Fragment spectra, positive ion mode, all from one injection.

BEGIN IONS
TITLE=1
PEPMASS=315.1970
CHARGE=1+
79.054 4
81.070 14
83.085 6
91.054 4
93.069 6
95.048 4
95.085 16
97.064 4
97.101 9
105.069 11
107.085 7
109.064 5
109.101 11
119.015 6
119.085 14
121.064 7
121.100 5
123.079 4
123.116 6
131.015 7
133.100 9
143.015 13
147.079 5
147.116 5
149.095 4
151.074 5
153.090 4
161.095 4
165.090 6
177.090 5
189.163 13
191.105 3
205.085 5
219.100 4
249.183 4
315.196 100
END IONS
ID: Small ions: 123.116 C9H15+, 123.079 C8H11O+, 121.100 C9H13+, 109.101 C8H13+, 109.064 C7H9O+, 107.085 C8H11+, 105.069 C8H9+, 97.101 C7H13+, 97.064 C6H9O+, 95.085 C7H11+, 95.048 C6H7O+, 93.069 C7H9+, 91.054 C7H7+, 83.085 C6H11+, 81.070 C6H9+, 79.054 C6H7+. Often a marker: 91.054 (benzyl or tropylium); isomers are possible. Ranked ion formulas (unconfirmed): C17H31O3S+ 0.45. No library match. RT = 4.9 min

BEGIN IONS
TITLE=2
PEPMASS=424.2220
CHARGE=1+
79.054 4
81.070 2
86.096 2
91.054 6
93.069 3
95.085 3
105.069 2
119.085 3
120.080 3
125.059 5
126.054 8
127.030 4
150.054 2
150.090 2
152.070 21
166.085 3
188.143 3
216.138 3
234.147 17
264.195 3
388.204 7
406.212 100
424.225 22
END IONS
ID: Likely formula C23H34ClNO4 ([M+H]+, ion C23H35ClNO4+). RT = 4.9 min.
Peaks: m/z 424.225 C23H35ClNO4+ (precursor); m/z 406.212 C23H33ClNO3+ (H2O lost); m/z 234.147 C14H20NO2+; m/z 152.070 C8H10NO2+; m/z 126.054 C6H8NO2+; m/z 125.059 C7H9O2+; m/z 91.054 C7H7+; m/z 79.054 C6H7+

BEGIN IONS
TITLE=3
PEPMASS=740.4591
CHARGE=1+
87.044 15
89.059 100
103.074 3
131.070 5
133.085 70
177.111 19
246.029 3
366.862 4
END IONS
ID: Likely HO-PEG16-OH, OCCOCCOCCOCCOCCOCCOCCOCCOCCOCCOCCOCCOCCOCCOCCOCCO (C32H66O17, [M+NH4]+). Likely class: Organooxygen compounds. RT = 4.8 min.
Ranked candidates for C32H66O17 [M+NH4]+: HO-PEG16-OH, OCCOCCOCCOCCOCCOCCOCCOCCOCCOCCOCCOCCOCCOCCOCCOCCO, p=0.83; none of these, p=0.17
Peaks: m/z 177.111 C8H17O4+ from *CCOCCOCCOCCO; m/z 133.085 C6H13O3+ from *CCOCCOCCO; m/z 131.070 C6H11O3+; m/z 89.059 C4H9O2+ from *CCOCCO; m/z 87.044 C4H7O2+

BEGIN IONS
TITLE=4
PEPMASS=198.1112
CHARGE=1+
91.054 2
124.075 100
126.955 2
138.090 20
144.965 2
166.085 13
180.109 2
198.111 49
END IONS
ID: Likely formula C10H15NO3 ([M+H]+, ion C10H16NO3+). RT = 4.8 min.
Peaks: m/z 198.111 C10H16NO3+ (precursor); m/z 166.085 C9H12NO2+ (CH4O lost); m/z 138.090 C8H12NO+ (C2H4O2 lost); m/z 124.075 C7H10NO+ (C3H6O2 lost)

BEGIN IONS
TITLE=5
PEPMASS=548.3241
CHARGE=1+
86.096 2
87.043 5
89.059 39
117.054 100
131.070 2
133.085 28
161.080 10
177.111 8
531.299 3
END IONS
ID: Likely COC(=O)COCCOCCOCCOCCOCCOCCOCCOCCOCCOCCO (C23H46O13, [M+NH4]+). RT = 4.8 min.
Ranked candidates for C23H46O13 [M+NH4]+: COC(=O)COCCOCCOCCOCCOCCOCCOCCOCCOCCOCCO, p=0.73; O=C(O)CCOCCOCCOCCOCCOCCOCCOCCOCCOCCOCCO, p=0.04; none of these, p=0.23
Peaks: m/z 177.111 C8H17O4+ from *CCOCCOCCOCCO; m/z 161.080 C7H13O4+; m/z 133.085 C6H13O3+ from *CCOCCOCCO; m/z 117.054 C5H9O3+; m/z 89.059 C4H9O2+ from *CCOCCO; m/z 87.043 C4H7O2+

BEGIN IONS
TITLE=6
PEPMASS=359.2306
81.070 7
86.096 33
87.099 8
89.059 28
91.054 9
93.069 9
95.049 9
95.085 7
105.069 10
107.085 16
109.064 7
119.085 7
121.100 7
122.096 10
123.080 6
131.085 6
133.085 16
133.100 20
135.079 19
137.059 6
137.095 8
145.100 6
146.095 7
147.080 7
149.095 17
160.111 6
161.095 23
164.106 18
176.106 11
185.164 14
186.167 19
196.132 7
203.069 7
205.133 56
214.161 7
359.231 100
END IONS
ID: Likely formula C21H30N2O3 ([M+H]+, ion C21H31N2O3+). This scan alone may not settle the call. RT = 4.7 min.
Peaks: m/z 359.231 C21H31N2O3+ (precursor); m/z 205.133 C12H17N2O+; m/z 203.069 C12H11O3+; m/z 196.132 C11H18NO2+; m/z 185.164 C10H21N2O+; m/z 176.106 C11H14NO+; m/z 164.106 C10H14NO+; m/z 161.095 C11H13O+; m/z 160.111 C11H14N+; m/z 149.095 C10H13O+; m/z 147.080 C10H11O+; m/z 146.095 C10H12N+; m/z 145.100 C11H13+; m/z 137.095 C9H13O+; m/z 137.059 C8H9O2+; m/z 135.079 C9H11O+; m/z 133.100 C10H13+; m/z 131.085 C10H11+; m/z 123.080 C8H11O+; m/z 122.096 C8H12N+; m/z 121.100 C9H13+; m/z 119.085 C9H11+; m/z 109.064 C7H9O+; m/z 107.085 C8H11+; m/z 105.069 C8H9+; m/z 95.085 C7H11+; m/z 95.049 C6H7O+; m/z 93.069 C7H9+; m/z 91.054 C7H7+; m/z 86.096 C5H12N+; m/z 81.070 C6H9+

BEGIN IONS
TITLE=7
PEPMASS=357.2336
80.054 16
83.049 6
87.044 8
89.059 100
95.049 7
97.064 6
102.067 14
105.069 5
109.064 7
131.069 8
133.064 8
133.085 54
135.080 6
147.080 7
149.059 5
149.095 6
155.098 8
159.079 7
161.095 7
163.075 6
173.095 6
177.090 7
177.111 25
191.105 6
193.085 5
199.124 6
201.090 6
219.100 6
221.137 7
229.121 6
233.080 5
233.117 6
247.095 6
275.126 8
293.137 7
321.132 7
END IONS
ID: Small ions: 149.095 C10H13O+, 135.080 C9H11O+, 133.085 C6H13O3+, 131.069 C6H11O3+, 109.064 C7H9O+, 105.069 C8H9+, 97.064 C6H9O+, 95.049 C6H7O+, 89.059 C4H9O2+, 87.044 C4H7O2+, 83.049 C5H7O+. Often a marker: 133.085 (polyethylene glycol unit), 89.059 (polyethylene glycol unit); isomers are possible. Formula: undetermined. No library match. RT = 4.7 min

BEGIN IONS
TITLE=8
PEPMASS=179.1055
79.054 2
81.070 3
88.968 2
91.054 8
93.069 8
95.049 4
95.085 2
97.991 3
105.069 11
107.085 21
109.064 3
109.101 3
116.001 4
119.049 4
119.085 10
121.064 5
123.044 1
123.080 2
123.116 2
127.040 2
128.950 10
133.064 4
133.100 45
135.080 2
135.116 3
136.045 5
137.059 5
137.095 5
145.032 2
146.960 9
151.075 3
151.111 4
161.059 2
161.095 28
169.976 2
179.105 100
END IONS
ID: Likely formula C11H14O2 ([M+H]+, ion C11H15O2+). RT = 4.7 min.
Ranked candidates: Loliolide, CC1(C)CC(O)CC2(C)OC(=O)C=C12 as [M+H-H2O]+, p=0.19; 4a,7-dimethyl-6,8a-dihydro-5H-chromen-2-one, CC1=CC2OC(=O)C=CC2(C)CC1 as [M+H]+, p=0.04; none of these, p=0.77
Peaks: m/z 179.105 C11H15O2+ (precursor); m/z 161.095 C11H13O+ (H2O lost); m/z 151.111 C10H15O+ (CO lost); m/z 151.075 C9H11O2+ (C2H4 lost); m/z 137.095 C9H13O+ (C2H2O lost); m/z 137.059 C8H9O2+ (C3H6 lost); m/z 135.116 C10H15+ (CO2 lost); m/z 135.080 C9H11O+ (C2H4O lost); m/z 133.100 C10H13+ (CH2O2 lost); m/z 133.064 C9H9O+ (C2H6O lost); m/z 123.116 C9H15+ (C2O2 lost); m/z 123.080 C8H11O+ (C3H4O lost); m/z 121.064 C8H9O+ (C3H6O lost); m/z 119.085 C9H11+ (C2H4O2 lost); m/z 119.049 C8H7O+ (C3H8O lost); m/z 109.101 C8H13+ (C3H2O2 lost); m/z 109.064 C7H9O+ (C4H6O lost); m/z 107.085 C8H11+ (C3H4O2 lost); m/z 105.069 C8H9+ (C3H6O2 lost); m/z 95.085 C7H11+ (C4H4O2 lost); m/z 95.049 C6H7O+ (C5H8O lost); m/z 93.069 C7H9+ (C4H6O2 lost); m/z 91.054 C7H7+ (C4H8O2 lost); m/z 81.070 C6H9+ (C5H6O2 lost); m/z 79.054 C6H7+

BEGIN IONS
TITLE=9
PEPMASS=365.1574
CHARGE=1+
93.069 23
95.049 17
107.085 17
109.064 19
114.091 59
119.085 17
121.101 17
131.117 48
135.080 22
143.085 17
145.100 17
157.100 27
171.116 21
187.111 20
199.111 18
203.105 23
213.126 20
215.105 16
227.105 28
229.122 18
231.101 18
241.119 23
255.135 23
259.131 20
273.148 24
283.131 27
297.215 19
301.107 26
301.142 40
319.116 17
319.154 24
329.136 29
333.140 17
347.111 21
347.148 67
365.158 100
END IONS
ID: Mass differences fit 2 H2O to 329.136, C2H6O to 319.116, CH2O2 + H2O to 301.142, C6H10O5 to 203.105. Small ions: 171.116 C13H15+, 157.100 C12H13+, 145.100 C11H13+, 143.085 C11H11+, 135.080 C9H11O+, 131.117 C6H15N2O+, 121.101 C9H13+, 119.085 C9H11+, 114.091 C6H12NO+, 109.064 C7H9O+, 107.085 C8H11+, 95.049 C6H7O+, 93.069 C7H9+. Formula: undetermined. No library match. RT = 4.8 min

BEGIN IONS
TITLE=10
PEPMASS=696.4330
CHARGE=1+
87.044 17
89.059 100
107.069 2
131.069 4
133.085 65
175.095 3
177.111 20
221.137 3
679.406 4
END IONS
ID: Likely HO-PEG15-OH, OCCOCCOCCOCCOCCOCCOCCOCCOCCOCCOCCOCCOCCOCCOCCO (C30H62O16, [M+NH4]+). RT = 4.7 min.
Ranked candidates for C30H62O16 [M+NH4]+: HO-PEG15-OH, OCCOCCOCCOCCOCCOCCOCCOCCOCCOCCOCCOCCOCCOCCOCCO, p=0.89; none of these, p=0.11
Peaks: m/z 177.111 C8H17O4+ from *CCOCCOCCOCCO; m/z 133.085 C6H13O3+ from *CCOCCOCCO; m/z 89.059 C4H9O2+ from *CCOCCO; m/z 87.044 C4H7O2+

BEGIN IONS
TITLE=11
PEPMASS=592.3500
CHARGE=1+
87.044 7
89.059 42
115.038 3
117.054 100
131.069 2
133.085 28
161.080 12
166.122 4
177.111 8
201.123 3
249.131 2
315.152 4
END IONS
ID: Likely COC(=O)COCCOCCOCCOCCOCCOCCOCCOCCOCCOCCOCCO (C25H50O14, [M+NH4]+). RT = 4.9 min.
Ranked candidates for C25H50O14 [M+NH4]+: COC(=O)COCCOCCOCCOCCOCCOCCOCCOCCOCCOCCOCCO, p=0.73; none of these, p=0.27
Peaks: m/z 177.111 C8H17O4+ from *CCOCCOCCOCCO; m/z 161.080 C7H13O4+; m/z 133.085 C6H13O3+ from *CCOCCOCCO; m/z 117.054 C5H9O3+; m/z 89.059 C4H9O2+ from *CCOCCO; m/z 87.044 C4H7O2+

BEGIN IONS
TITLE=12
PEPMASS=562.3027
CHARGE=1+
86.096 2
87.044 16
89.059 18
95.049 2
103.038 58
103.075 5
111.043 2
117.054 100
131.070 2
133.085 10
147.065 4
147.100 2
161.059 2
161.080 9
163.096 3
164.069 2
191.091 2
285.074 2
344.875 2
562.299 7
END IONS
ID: [M+NH4]+ of C23H44O14; best candidate, uncertain: COC(=O)COCCOCCOCCOCCOCCOCCOCCOCCOCCOCC(=O)O. RT = 4.9 min.
Ranked candidates for C23H44O14 [M+NH4]+: COC(=O)COCCOCCOCCOCCOCCOCCOCCOCCOCCOCC(=O)O, p=0.62; none of these, p=0.38
Peaks: m/z 562.299 C23H48NO14+ (precursor); m/z 161.080 C7H13O4+; m/z 147.065 C6H11O4+; m/z 133.085 C6H13O3+; m/z 117.054 C5H9O3+; m/z 103.075 C5H11O2+; m/z 103.038 C4H7O3+; m/z 89.059 C4H9O2+; m/z 87.044 C4H7O2+

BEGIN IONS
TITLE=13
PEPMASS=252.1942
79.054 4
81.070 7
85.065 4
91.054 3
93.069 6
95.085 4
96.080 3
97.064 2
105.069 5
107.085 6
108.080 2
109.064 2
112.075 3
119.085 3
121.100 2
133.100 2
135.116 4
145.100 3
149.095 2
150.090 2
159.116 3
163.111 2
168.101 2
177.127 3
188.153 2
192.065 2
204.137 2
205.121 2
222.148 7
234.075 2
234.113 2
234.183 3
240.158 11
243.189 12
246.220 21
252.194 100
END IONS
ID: Ion formula probably C15H26NO2+. RT = 4.7 min.
Peaks: m/z 252.194 C15H26NO2+ (precursor); m/z 234.183 C15H24NO+ (H2O lost); m/z 222.148 C13H20NO2+ (C2H6 lost); m/z 204.137 C13H18NO+ (C2H8O lost); m/z 177.127 C12H17O+ (C3H9NO lost); m/z 168.101 C9H14NO2+ (C6H12 lost); m/z 163.111 C11H15O+ (C4H11NO lost); m/z 159.116 C12H15+ (C3H11NO2 lost); m/z 150.090 C9H12NO+; m/z 149.095 C10H13O+; m/z 135.116 C10H15+; m/z 133.100 C10H13+; m/z 121.100 C9H13+; m/z 119.085 C9H11+; m/z 112.075 C6H10NO+; m/z 109.064 C7H9O+; m/z 108.080 C7H10N+; m/z 107.085 C8H11+; m/z 105.069 C8H9+; m/z 97.064 C6H9O+; m/z 96.080 C6H10N+; m/z 95.085 C7H11+; m/z 93.069 C7H9+; m/z 91.054 C7H7+; m/z 85.065 C5H9O+; m/z 81.070 C6H9+; m/z 79.054 C6H7+

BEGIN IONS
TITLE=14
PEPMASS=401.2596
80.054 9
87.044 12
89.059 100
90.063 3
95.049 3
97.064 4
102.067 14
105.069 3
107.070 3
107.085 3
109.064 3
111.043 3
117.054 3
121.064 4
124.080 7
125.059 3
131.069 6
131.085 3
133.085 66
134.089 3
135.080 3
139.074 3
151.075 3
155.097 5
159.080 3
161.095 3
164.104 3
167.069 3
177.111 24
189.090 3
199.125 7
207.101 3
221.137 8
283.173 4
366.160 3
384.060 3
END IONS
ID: Small ions: 133.085 C6H13O3+, 131.069 C6H11O3+, 89.059 C4H9O2+, 87.044 C4H7O2+. Often a marker: 133.085 (polyethylene glycol unit), 89.059 (polyethylene glycol unit); isomers are possible. Formula: undetermined. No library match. RT = 4.9 min

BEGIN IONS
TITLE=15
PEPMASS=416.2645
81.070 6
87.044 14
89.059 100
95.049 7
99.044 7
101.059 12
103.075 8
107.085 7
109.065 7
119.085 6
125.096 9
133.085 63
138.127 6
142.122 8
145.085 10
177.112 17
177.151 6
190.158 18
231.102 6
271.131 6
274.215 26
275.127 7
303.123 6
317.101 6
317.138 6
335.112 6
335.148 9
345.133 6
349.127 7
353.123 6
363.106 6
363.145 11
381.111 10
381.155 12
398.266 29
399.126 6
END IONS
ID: Small ions: 145.085 C7H13O3+, 138.127 C9H16N+, 133.085 C6H13O3+, 119.085 C9H11+, 109.065 C7H9O+, 107.085 C8H11+, 103.075 C5H11O2+, 101.059 C5H9O2+, 99.044 C5H7O2+, 95.049 C6H7O+, 89.059 C4H9O2+, 87.044 C4H7O2+, 81.070 C6H9+. Often a marker: 133.085 (polyethylene glycol unit), 89.059 (polyethylene glycol unit); isomers are possible. Formula: undetermined. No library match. RT = 4.7 min

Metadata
Source given for the study: environmental samples
MS platform: Q Exactive
Bloom: 3
Material: seawater dissolved organic matter
Setting: BEAST 2018 mesocosm experiment
Extract: PPL solid-phase extraction
Project: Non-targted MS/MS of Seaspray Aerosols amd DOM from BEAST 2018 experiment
